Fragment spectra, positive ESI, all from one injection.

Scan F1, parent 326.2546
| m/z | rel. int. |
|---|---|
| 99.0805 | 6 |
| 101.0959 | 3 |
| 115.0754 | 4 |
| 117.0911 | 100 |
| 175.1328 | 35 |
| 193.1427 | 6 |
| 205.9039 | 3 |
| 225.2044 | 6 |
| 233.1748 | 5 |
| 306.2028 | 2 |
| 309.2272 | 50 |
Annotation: Tentatively PPG (5), CC(O)COC(C)COC(C)COC(C)COC(C)CO or a related isomer (C15H32O6, [M+NH4]+). Retention 3.0 min.
Possible structures for C15H32O6 [M+NH4]+ (probability): PPG (5), CC(O)COC(C)COC(C)COC(C)COC(C)CO (0.33); OCCCOCCCOCCCOCCCOCCCO (0.22); CC(O)COCC(C)OCC(C)OCC(C)OCC(C)O (in silico) (0.06); CC(O)COC(C)COCC(C)OCC(C)OCC(C)O (0.04); CC(O)COCC(C)OC(C)COCC(C)OC(C)CO (0.03); other (0.32)
Peak assignments: m/z 99.0805 C6H11O+; m/z 115.0754 C6H11O2+; m/z 117.0911 C6H13O2+; m/z 175.1328 C9H19O3+ (C6H17NO3 lost); m/z 193.1427 C9H21O4+ (C6H15NO2 lost); m/z 233.1748 C12H25O4+ (C3H11NO2 lost); m/z 309.2272 C15H33O6+ (NH3 lost)

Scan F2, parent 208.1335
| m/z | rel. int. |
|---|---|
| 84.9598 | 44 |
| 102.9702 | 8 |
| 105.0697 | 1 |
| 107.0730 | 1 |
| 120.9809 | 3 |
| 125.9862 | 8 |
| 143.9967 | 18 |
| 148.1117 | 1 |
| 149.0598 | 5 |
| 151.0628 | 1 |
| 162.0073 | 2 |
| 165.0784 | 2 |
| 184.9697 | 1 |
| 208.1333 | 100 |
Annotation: Tentative composition C12H18NO2+. Retention 2.2 min.

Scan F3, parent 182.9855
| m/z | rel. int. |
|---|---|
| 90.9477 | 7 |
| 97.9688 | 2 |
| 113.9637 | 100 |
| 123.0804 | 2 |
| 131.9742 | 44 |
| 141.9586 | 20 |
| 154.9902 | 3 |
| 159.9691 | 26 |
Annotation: Likely inorganic or metal-containing ion. Retention 2.2 min.

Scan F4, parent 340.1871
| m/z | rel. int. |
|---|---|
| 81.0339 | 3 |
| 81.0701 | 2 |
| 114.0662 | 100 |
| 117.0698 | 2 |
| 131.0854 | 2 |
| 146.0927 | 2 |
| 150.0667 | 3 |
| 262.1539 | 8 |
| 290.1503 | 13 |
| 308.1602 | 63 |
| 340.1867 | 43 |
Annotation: Tentative composition C16H26N3O5+. Retention 2.4 min.
Peak assignments: m/z 114.0662 C4H8N3O+; m/z 262.1539 C14H20N3O2+ (C2H6O3 lost); m/z 290.1503 C15H20N3O3+ (CH6O2 lost); m/z 308.1602 C15H22N3O4+ (CH4O lost); m/z 340.1867 C16H26N3O5+ precursor

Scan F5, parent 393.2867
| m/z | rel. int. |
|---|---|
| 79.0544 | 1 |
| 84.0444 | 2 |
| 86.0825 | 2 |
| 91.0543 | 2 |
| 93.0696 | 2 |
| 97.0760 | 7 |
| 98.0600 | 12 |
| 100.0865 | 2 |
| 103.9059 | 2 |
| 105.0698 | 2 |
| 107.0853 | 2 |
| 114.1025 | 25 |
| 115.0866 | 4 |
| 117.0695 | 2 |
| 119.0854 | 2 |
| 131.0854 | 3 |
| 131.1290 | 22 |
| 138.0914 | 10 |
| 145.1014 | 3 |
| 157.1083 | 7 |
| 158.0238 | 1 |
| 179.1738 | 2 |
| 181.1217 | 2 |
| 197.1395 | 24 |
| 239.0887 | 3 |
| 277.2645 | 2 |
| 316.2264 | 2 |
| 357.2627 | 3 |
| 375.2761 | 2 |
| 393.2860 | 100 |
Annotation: Ion C21H37N4O3+, likely [M+H]+ of C21H36N4O3; structure open. Retention 3.5 min.
Peak assignments: m/z 79.0544 C6H7+; m/z 84.0444 C4H6NO+; m/z 91.0543 C7H7+; m/z 93.0696 C7H9+; m/z 97.0760 C5H9N2+; m/z 98.0600 C5H8NO+; m/z 100.0865 C4H10N3+; m/z 105.0698 C8H9+; m/z 107.0853 C8H11+; m/z 114.1025 C5H12N3+; m/z 115.0866 C5H11N2O+; m/z 117.0695 C9H9+; m/z 119.0854 C9H11+; m/z 131.0854 C10H11+; m/z 131.1290 C5H15N4+; m/z 138.0914 C8H12NO+; m/z 145.1014 C11H13+; m/z 157.1083 C6H13N4O+; m/z 181.1217 C11H17O2+; m/z 197.1395 C9H17N4O+ (C12H20O2 lost); m/z 277.2645 C18H33N2+ (C3H4N2O3 lost); m/z 316.2264 C20H30NO2+ (CH7N3O lost); m/z 357.2627 C21H33N4O+ (2 H2O lost); m/z 375.2761 C21H35N4O2+ (H2O lost); m/z 393.2860 C21H37N4O3+ precursor

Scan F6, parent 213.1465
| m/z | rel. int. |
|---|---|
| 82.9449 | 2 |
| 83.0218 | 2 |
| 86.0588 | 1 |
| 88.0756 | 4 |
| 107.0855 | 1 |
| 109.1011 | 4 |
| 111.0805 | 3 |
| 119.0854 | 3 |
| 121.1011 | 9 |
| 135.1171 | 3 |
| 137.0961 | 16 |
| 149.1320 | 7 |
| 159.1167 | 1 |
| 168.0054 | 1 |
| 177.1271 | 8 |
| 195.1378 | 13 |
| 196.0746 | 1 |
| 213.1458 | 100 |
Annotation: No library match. Formula: undetermined. Small ions: 149.1320 C11H17+, 121.1011 C9H13+, 109.1011 C8H13+, 107.0855 C8H11+. Retention 3.4 min.

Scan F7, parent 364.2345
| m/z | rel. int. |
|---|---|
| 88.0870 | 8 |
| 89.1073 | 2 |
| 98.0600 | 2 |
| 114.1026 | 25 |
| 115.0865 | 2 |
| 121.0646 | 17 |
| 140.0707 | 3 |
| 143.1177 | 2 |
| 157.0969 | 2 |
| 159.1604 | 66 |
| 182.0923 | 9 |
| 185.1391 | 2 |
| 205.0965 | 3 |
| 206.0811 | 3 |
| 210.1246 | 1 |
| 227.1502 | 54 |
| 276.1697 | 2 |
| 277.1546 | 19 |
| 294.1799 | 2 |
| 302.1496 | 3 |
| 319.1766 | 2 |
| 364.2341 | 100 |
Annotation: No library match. Formula candidates: C18H30N5O3+ 0.83. Top candidate: [M+H]+ of C18H29N5O3. Under C18H30N5O3+: fragment formulas: 277.1546 C15H21N2O3+, 227.1502 C10H19N4O2+, 206.0811 C11H12NO3+, 205.0965 C11H13N2O2+, 182.0923 C8H12N3O2+, 159.1604 C7H19N4+, 140.0707 C7H10NO2+, 121.0646 C8H9O+, 114.1026 C5H12N3+, 88.0870 C3H10N3+. Retention 2.2 min.

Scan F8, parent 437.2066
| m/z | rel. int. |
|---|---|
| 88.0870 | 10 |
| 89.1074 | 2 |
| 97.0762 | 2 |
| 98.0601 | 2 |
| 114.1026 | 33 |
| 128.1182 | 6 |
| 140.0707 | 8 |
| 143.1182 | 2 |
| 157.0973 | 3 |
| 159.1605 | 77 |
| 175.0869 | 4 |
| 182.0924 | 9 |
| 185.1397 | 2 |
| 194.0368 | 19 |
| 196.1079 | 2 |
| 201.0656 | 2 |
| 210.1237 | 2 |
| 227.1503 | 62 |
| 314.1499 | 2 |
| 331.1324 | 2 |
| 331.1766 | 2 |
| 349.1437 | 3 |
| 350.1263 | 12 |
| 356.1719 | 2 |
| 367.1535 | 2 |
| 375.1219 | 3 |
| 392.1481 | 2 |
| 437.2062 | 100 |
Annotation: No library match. Formula candidates: C17H33N4O7S+ 0.33. Small ions: 159.1605 C7H19N4+, 88.0870 C3H10N3+. Retention 2.5 min.

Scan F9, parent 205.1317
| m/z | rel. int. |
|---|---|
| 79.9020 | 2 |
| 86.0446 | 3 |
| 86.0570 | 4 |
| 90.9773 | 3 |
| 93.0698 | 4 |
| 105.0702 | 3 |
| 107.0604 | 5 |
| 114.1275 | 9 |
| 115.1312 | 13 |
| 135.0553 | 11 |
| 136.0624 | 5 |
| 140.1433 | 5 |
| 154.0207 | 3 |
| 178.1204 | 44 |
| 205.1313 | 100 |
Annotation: Ion C10H18N2NaO+, likely [M+Na]+ of C10H18N2O; structure open. This ion alone may not settle the call. Retention 3.0 min.
Peak assignments: m/z 93.0698 C7H9+ (C3H9N2NaO lost); m/z 105.0702 C8H9+ (C2H9N2NaO lost); m/z 107.0604 C6H7N2+ (C4H11NaO lost); m/z 114.1275 C7H16N+ (C3H2NNaO lost); m/z 140.1433 C9H18N+ (CNNaO lost); m/z 178.1204 C9H17NNaO+ (HCN lost); m/z 205.1313 C10H18N2NaO+ precursor

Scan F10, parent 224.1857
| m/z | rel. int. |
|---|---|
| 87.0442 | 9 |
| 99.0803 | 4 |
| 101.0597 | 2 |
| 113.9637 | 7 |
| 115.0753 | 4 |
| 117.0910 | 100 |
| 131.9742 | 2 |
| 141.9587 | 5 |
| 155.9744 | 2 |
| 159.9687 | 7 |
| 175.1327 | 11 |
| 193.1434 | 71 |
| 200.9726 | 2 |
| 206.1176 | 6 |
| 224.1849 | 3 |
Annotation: Ion C10H26NO4+, likely [M+NH4]+ of C10H22O4; structure open. Class: Organooxygen compounds. Retention 2.1 min.
Peak assignments: m/z 87.0442 C4H7O2+ (C6H19NO2 lost); m/z 115.0753 C6H11O2+ (C4H15NO2 lost); m/z 117.0910 C6H13O2+ (C4H13NO2 lost); m/z 175.1327 C9H19O3+ (CH7NO lost); m/z 193.1434 C9H21O4+ (CH5N lost); m/z 224.1849 C10H26NO4+ precursor

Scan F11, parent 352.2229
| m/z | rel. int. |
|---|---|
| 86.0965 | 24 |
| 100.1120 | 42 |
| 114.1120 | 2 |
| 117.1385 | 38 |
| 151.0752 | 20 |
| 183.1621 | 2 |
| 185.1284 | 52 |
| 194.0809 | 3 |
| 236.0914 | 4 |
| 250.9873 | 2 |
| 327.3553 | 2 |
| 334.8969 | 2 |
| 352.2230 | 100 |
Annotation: Tentative composition C18H30N3O4+. Retention 2.2 min.
Peak assignments: m/z 86.0965 C5H12N+; m/z 100.1120 C6H14N+; m/z 117.1385 C6H17N2+; m/z 151.0752 C9H11O2+; m/z 185.1284 C9H17N2O2+ (C9H13NO2 lost); m/z 194.0809 C10H12NO3+ (C8H18N2O lost); m/z 236.0914 C12H14NO4+ (C6H16N2 lost); m/z 352.2230 C18H30N3O4+ precursor

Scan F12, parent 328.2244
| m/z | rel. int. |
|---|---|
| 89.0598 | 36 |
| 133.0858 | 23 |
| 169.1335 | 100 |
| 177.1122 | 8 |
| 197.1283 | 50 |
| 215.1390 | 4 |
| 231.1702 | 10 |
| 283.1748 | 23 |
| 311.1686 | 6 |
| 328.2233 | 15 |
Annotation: Tentative composition C16H30N3O4+. Retention 2.3 min.
Peak assignments: m/z 169.1335 C9H17N2O+ (C7H13NO3 lost); m/z 197.1283 C10H17N2O2+ (C6H13NO2 lost); m/z 215.1390 C10H19N2O3+ (C6H11NO lost); m/z 231.1702 C11H23N2O3+ (C5H7NO lost); m/z 328.2233 C16H30N3O4+ precursor

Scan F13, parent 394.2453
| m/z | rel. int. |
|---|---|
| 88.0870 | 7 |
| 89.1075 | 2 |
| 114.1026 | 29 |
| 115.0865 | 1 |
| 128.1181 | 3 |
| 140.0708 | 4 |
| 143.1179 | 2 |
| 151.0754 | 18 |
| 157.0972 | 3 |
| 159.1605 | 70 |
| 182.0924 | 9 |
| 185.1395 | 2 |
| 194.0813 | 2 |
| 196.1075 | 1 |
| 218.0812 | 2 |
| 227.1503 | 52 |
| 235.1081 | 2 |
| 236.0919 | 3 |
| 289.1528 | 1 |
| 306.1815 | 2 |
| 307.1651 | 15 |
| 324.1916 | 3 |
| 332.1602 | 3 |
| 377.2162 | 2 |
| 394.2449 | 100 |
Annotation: Ion C19H32N5O4+, likely [M+H]+ of C19H31N5O4; structure open. Retention 2.4 min.
Peak assignments: m/z 88.0870 C3H10N3+; m/z 114.1026 C5H12N3+; m/z 140.0708 C7H10NO2+; m/z 151.0754 C9H11O2+; m/z 157.0972 C7H13N2O2+; m/z 159.1605 C7H19N4+; m/z 182.0924 C8H12N3O2+; m/z 227.1503 C10H19N4O2+ (C9H13NO2 lost); m/z 307.1651 C16H23N2O4+ (C3H9N3 lost); m/z 394.2449 C19H32N5O4+ precursor

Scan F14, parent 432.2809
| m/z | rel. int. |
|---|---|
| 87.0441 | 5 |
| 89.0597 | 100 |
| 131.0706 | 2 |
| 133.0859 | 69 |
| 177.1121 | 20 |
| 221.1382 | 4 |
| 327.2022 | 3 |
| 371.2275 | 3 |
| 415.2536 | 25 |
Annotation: [M+NH4]+ of C18H38O10, probably Nonaethylene glycol, OCCOCCOCCOCCOCCOCCOCCOCCOCCO. Class: Organooxygen compounds. Retention 2.4 min.
Possible structures for C18H38O10 [M+NH4]+ (probability): Nonaethylene glycol, OCCOCCOCCOCCOCCOCCOCCOCCOCCO (0.88); other (0.12)
Peak assignments: m/z 87.0441 C4H7O2+; m/z 89.0597 C4H9O2+ from *CCOCCO; m/z 133.0859 C6H13O3+ from *CCOCCOCCO; m/z 177.1121 C8H17O4+ from *CCOCCOCCOCCO; m/z 415.2536 C18H39O10+ (NH3 lost)

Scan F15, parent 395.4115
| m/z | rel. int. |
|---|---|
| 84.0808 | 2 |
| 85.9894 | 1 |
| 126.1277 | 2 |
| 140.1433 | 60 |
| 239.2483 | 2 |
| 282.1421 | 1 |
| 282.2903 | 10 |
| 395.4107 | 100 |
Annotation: [M+H]+ of C24H50N4, probably HALS: 61260-55-7, CC1(C)CC(NCCCCCCNC2CC(C)(C)NC(C)(C)C2)CC(C)(C)N1. Retention 2.5 min.
Possible structures for C24H50N4 [M+H]+ (probability): HALS: 61260-55-7, CC1(C)CC(NCCCCCCNC2CC(C)(C)NC(C)(C)C2)CC(C)(C)N1 (0.74); CC1NC(C)(C)CC(NCCCCCCNC2CC(C)(C)NC(C)C2C)C1C (0.05); other (0.21)
Peak assignments: m/z 140.1433 C9H18N+ from *C1CC(C)(C)NC(C)(C)C1; m/z 239.2483 C15H31N2+ from *CCCCCCNC1CC(C)(C)NC(C)(C)C1; m/z 282.2903 C17H36N3+ (C7H15N lost); m/z 395.4107 C24H51N4+ precursor

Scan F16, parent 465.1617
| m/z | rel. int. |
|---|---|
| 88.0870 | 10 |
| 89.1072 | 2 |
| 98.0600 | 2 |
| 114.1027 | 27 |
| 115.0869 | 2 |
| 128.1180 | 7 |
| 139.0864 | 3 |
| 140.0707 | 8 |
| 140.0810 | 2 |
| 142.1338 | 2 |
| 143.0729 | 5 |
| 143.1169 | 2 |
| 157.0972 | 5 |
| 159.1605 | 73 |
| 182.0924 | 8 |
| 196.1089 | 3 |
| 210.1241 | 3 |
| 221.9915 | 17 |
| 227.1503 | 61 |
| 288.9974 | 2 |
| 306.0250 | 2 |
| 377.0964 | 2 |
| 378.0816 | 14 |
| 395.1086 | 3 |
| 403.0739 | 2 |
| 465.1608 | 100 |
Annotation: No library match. Formula candidates: C20H25N4O9+ 0.11. Small ions: 159.1605 C7H19N4+, 88.0870 C3H10N3+. Retention 3.2 min.

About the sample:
Organism: Tunicata
Acquired on: 6545 Q-TOF LC/MS
Preparation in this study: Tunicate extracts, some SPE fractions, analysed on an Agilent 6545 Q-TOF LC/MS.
Material: tunicate
Method: Agilent 6545 Q-TOF LC/MS
Dataset: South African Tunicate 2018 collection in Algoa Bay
